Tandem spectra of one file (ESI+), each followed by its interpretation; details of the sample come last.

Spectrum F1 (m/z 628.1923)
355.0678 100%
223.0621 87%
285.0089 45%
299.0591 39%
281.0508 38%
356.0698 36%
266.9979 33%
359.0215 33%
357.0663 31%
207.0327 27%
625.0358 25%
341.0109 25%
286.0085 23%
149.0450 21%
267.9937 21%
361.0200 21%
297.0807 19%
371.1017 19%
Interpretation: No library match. Formula: undetermined. RT 9.2 min.

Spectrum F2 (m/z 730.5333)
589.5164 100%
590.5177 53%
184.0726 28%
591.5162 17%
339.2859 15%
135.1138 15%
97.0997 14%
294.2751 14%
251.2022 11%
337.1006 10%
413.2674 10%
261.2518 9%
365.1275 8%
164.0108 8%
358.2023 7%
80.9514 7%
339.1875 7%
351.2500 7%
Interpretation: Main product ions: 590.5177 C37H68NO4+, 339.2859 C21H39O3+, 184.0726 C5H15NO4P+. Ion formula probably C40H77NO8P+. Class: Glycerophospholipids. RT 9.4 min.

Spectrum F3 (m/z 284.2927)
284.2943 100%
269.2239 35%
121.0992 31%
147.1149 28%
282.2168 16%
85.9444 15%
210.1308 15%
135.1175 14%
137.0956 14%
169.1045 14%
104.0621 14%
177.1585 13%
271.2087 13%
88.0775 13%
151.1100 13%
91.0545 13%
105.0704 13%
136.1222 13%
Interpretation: Ion formula probably C18H38NO+. This scan alone may not settle the call. Some main peaks are unassigned, so the spectrum may be mixed. RT 8.9 min.

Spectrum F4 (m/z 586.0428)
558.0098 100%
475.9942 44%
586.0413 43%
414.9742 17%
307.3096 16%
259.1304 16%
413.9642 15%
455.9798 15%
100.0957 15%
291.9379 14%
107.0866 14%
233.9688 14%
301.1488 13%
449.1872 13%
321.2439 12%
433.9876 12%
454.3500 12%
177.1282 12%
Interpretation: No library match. Formula: undetermined. Mass differences fit C2H4 to 558.0098. Low-mass fragments fit 107.0866 C8H11+. RT 9.3 min.

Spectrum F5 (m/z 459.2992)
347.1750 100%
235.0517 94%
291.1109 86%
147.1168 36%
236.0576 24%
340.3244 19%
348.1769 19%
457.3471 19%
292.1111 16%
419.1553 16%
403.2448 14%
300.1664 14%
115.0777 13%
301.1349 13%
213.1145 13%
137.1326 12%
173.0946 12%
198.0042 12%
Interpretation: Tentatively Bialamicol, C=CCc1cc(-c2cc(CC=C)c(O)c(CN(CC)CC)c2)cc(CN(CC)CC)c1O (C28H40N2O2, [M+Na]+). This scan alone may not settle the call. RT 9.6 min.
Candidates for C28H40N2O2 [M+Na]+, with the chance of each: Bialamicol, C=CCc1cc(-c2cc(CC=C)c(O)c(CN(CC)CC)c2)cc(CN(CC)CC)c1O: 53%; none of these: 47%

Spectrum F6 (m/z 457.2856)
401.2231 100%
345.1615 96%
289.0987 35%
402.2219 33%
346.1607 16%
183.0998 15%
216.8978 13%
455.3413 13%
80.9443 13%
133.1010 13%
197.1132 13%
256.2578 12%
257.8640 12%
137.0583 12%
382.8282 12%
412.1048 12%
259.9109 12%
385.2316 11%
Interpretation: Ion formula probably C28H42O3P+. This ion alone may not settle the call. RT 9.0 min.

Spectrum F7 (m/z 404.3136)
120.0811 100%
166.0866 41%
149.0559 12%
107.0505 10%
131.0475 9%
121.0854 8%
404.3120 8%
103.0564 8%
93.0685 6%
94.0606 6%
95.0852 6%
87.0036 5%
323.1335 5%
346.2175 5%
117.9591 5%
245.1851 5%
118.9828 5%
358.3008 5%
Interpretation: Main product ions: 166.0866 C9H12NO2+, 131.0475 C9H7O+, 120.0811 C8H10N+, 107.0505 C7H7O+. [M+H]+ of C25H41NO3; a weak lead is Phe-C16:0, CCCCCCCCCCCCCCCC(=O)NC(Cc1ccccc1)C(=O)O or something close to it. Class: Carboxylic acids and derivatives. RT 8.5 min.
Candidates for C25H41NO3 [M+H]+, with the chance of each: Phe-C16:0, CCCCCCCCCCCCCCCC(=O)NC(Cc1ccccc1)C(=O)O: 52%; none of these: 48%

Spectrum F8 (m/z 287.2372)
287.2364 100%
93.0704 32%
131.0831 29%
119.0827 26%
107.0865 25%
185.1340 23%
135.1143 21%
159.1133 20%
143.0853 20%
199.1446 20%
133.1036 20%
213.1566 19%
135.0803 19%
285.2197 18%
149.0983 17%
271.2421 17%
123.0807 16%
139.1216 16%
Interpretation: Assigned ions: 107.0865 C8H11+, 93.0704 C7H9+. Composition C20H31O+; not identified further. RT 9.0 min.

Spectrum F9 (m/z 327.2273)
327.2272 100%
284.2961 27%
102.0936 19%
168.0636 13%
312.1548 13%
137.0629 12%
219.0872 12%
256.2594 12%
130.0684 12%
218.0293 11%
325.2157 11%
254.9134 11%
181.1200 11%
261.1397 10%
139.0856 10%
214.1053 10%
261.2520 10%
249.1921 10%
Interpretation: Ion formula probably C20H32NaO2+. This ion alone may not settle the call. RT 9.7 min.

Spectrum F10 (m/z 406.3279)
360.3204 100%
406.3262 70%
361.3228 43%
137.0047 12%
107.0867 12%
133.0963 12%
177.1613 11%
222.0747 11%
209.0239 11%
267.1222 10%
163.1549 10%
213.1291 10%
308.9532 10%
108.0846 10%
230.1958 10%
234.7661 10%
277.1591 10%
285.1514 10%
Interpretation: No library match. Ranked ion formulas (unconfirmed): C20H44N3O5+, score 0.12. Mass differences fit CH2O2 to 360.3204. Low-mass fragments fit 163.1549 C6H19N4O+, 107.0867 C8H11+. RT 8.7 min.

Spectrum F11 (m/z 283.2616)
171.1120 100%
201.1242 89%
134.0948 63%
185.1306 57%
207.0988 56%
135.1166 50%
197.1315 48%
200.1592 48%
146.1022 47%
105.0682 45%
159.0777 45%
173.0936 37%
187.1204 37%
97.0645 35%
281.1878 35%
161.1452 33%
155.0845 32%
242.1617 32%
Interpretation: Ion formula probably C18H35O2+. This scan alone may not settle the call. Some main peaks are unassigned, so the spectrum may be mixed. RT 9.5 min.

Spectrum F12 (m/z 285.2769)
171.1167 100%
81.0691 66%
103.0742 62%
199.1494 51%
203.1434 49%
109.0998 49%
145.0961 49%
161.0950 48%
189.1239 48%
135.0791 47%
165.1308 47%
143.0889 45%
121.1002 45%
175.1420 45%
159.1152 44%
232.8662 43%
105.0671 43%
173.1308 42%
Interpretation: Ion formula probably C18H37O2+. This scan alone may not settle the call. Some main peaks are unassigned, so the spectrum may be mixed. RT 9.2 min.

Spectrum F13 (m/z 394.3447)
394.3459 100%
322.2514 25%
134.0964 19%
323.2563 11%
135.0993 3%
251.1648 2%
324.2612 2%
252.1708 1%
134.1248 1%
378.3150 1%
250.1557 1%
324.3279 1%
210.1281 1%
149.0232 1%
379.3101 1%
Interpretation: Assigned ions: 322.2514 C23H32N+, 134.0964 C9H12N+. Tentatively DODPA, CC(C)(C)CC(C)(C)c1ccc(Nc2ccc(C(C)(C)CC(C)(C)C)cc2)cc1 (C28H43N, [M+H]+). Class: Benzene and substituted derivatives. RT 10.1 min.
Candidates for C28H43N [M+H]+, with the chance of each: DODPA, CC(C)(C)CC(C)(C)c1ccc(Nc2ccc(C(C)(C)CC(C)(C)C)cc2)cc1: 69%; CCCCCC(C)(C)c1ccc(Nc2ccc(C(C)(C)CCCCC)cc2)cc1: 12%; CCC(C)(C)C(C)(C)c1ccc(Nc2ccc(C(C)(C)C(C)(C)CC)cc2)cc1: 4%; none of these: 15%

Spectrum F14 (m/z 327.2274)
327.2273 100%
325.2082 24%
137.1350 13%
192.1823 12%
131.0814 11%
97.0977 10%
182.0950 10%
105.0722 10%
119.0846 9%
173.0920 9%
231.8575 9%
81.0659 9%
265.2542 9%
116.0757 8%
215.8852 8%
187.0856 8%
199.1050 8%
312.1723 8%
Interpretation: Ion formula probably C20H32NaO2+. This ion alone may not settle the call. RT 9.2 min.

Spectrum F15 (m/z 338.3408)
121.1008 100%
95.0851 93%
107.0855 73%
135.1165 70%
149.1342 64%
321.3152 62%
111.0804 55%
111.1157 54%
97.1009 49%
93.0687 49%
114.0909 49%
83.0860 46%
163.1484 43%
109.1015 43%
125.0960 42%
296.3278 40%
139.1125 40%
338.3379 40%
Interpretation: Peaks explained: 321.3152 C22H41O+, 149.1342 C11H17+, 135.1165 C10H15+, 121.1008 C9H13+, 107.0855 C8H11+, 95.0851 C7H11+. C22H44NO+; most likely C22H43NO as [M+H]+. No structure assigned. Class: Fatty Acyls. RT 9.5 min.

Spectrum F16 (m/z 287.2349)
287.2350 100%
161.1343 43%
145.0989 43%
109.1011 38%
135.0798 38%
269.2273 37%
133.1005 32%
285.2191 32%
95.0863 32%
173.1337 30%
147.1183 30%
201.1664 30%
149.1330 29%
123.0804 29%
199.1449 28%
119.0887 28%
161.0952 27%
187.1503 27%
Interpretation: Assigned ions: 269.2273 C20H29+, 161.1343 C12H17+, 135.0798 C9H11O+, 109.1011 C8H13+. Ion formula probably C20H31O+. RT 8.5 min.
Candidates for C20H30O [M+H]+, with the chance of each: CC(=O)C1=C2CC(C)=CC3C(C(C)C)CCC3(C)C2CC1: 7%; C=C1CCC2C(C)=CCC3C(C(C)C)CC(=O)C3(C)CC12: 3%; none of these: 90%

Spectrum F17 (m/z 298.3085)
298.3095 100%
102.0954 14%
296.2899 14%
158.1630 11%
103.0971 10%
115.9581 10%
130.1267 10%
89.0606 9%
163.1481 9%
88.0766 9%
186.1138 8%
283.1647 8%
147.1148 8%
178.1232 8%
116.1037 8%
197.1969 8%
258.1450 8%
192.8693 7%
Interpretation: Ion formula probably C19H40NO+. This scan alone may not settle the call. RT 9.0 min.

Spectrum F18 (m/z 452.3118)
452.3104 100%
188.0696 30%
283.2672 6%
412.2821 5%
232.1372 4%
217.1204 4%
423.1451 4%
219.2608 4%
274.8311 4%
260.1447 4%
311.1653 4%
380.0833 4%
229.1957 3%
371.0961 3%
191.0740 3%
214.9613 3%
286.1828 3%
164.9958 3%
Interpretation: Composition C27H43NNaO3+; not identified further. This ion alone may not settle the call. RT 8.6 min.

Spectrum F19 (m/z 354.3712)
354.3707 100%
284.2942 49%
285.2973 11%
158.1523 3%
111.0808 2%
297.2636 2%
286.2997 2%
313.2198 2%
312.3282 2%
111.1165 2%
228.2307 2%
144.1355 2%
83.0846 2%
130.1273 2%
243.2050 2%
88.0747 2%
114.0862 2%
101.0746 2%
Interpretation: Assigned ions: 312.3282 C20H42NO+, 284.2942 C18H38NO+, 228.2307 C14H30NO+, 158.1523 C9H20NO+, 111.1165 C8H15+, 111.0808 C7H11O+. [M+H]+ of C23H47NO; probably amylamine-C18:0, CCCCCCCCCCCCCCCCCC(=O)NCCCCC or a near isomer. RT 9.8 min.
Candidates for C23H47NO [M+H]+, with the chance of each: amylamine-C18:0, CCCCCCCCCCCCCCCCCC(=O)NCCCCC: 14%; N-(3-methylbutyl)octadecanamide, CCCCCCCCCCCCCCCCCC(=O)NCCC(C)C: 11%; none of these: 75%

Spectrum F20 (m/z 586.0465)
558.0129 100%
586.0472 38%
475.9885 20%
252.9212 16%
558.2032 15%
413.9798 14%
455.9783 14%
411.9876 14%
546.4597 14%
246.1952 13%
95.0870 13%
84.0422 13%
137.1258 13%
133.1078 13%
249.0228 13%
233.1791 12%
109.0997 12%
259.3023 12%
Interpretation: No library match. Formula: undetermined. Mass differences fit C2H4 to 558.0129. Low-mass fragments fit 95.0870 C7H11+. RT 9.9 min.

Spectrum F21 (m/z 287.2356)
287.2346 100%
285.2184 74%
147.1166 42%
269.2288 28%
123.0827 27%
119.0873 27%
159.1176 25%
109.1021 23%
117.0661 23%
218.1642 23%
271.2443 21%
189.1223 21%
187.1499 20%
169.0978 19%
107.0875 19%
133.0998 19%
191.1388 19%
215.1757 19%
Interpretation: Peaks explained: 269.2288 C20H29+, 187.1499 C14H19+, 159.1176 C12H15+, 147.1166 C11H15+, 119.0873 C9H11+, 109.1021 C8H13+. Ion formula probably C20H31O+. RT 9.6 min.

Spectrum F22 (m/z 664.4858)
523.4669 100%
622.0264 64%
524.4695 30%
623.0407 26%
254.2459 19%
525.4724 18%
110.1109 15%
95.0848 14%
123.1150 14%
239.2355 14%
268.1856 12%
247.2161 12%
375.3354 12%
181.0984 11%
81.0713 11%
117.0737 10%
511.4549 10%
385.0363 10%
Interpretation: Probably PE 30:0, C35H70NO8P, as [M+H]+. This scan alone may not settle the call. RT 9.1 min.

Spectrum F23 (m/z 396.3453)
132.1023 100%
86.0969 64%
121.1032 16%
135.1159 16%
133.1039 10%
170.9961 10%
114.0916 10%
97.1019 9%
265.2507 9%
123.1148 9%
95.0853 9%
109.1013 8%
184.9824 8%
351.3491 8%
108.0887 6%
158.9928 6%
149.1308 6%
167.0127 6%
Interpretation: A weak lead: FA 18:1 amide of leucine, C24H45NO3, [M+H]+. RT 8.6 min.

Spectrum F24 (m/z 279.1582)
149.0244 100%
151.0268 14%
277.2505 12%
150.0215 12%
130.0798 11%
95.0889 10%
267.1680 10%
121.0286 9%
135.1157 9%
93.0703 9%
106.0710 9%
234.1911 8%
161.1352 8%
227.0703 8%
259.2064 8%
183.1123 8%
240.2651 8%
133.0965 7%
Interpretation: Peaks explained: 149.0244 C8H5O3+, 121.0286 C7H5O2+. C16H23O4+; most likely C16H22O4 as [M+H]+. No structure assigned. Class: Benzene and substituted derivatives. RT 8.9 min.
Candidates for C16H22O4 [M+H]+, with the chance of each: Dibutyl phthalate, CCCCOC(=O)c1ccccc1C(=O)OCCCC: 23%; Octyl hydrogen phthalate, CCCCCCCCOC(=O)c1ccccc1C(=O)O: 4%; none of these: 73%

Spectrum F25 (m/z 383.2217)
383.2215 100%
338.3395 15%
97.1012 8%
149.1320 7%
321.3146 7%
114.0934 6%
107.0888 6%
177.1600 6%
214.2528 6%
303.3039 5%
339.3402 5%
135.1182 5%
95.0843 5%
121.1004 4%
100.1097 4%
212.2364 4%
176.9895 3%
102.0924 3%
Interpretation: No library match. Formula: undetermined. Low-mass fragments fit 135.1182 C10H15+, 97.1012 C7H13+. RT 8.7 min.

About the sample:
Source given for the study: environmental samples
MS platform: maXis
Preparation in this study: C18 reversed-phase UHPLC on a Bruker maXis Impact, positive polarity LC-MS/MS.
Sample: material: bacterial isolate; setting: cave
Dataset: Cave Bacteria Metabolic Profiling
Keywords: Cave Bacteria
Accession: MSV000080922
